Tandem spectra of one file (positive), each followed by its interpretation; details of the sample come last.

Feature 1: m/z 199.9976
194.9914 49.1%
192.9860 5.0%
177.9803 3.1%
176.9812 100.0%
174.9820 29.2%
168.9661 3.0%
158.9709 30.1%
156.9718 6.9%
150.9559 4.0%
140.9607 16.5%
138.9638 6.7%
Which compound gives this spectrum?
Reads as inorganic or metal-containing ion. Retention 1 s.

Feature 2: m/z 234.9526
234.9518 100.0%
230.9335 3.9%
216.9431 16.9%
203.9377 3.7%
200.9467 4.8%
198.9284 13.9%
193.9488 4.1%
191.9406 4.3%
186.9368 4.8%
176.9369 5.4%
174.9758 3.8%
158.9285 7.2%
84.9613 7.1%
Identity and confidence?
Reads as inorganic or metal-containing ion. Retention 1 s.

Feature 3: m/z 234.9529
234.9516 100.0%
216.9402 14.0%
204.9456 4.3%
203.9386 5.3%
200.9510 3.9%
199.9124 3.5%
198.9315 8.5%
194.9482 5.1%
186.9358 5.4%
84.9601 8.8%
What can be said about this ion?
Reads as inorganic or metal-containing ion. Retention 4 s.

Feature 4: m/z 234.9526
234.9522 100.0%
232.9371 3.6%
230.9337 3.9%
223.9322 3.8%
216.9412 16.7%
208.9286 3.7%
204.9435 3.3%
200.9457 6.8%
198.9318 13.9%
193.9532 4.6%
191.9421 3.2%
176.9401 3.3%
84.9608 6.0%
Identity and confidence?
Reads as inorganic or metal-containing ion. Retention 7 s.

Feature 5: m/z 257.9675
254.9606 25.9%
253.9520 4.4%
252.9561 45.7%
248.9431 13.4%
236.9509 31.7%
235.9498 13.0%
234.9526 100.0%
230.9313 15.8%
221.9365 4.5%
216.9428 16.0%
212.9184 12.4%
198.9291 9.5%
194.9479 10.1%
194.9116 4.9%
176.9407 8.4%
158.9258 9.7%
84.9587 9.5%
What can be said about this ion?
Reads as inorganic or metal-containing ion. Retention 8 s.

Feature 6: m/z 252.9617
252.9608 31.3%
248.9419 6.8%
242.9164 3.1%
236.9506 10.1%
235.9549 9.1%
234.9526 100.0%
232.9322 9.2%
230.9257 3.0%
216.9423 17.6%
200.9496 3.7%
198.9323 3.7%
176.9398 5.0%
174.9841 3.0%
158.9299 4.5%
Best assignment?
Reads as inorganic or metal-containing ion. Retention 10 s.

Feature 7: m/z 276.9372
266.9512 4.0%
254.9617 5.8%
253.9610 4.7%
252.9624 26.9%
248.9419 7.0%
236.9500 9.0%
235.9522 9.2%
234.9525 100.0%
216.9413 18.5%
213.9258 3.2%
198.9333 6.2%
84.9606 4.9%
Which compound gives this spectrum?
Reads as inorganic or metal-containing ion. Retention 12 s.

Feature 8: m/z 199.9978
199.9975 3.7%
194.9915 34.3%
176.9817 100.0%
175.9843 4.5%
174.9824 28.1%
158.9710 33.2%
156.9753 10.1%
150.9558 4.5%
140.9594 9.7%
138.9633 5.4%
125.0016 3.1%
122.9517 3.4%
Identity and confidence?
Reads as inorganic or metal-containing ion. Retention 35 s.

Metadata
Source: Mus musculus
Acquired on: impact
Preparation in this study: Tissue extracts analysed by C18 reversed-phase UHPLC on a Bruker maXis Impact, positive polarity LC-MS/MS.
Treatment: Trichomonas colonization
Material: vagina
Method: C18 RP-UHPLC positive maXis Impact
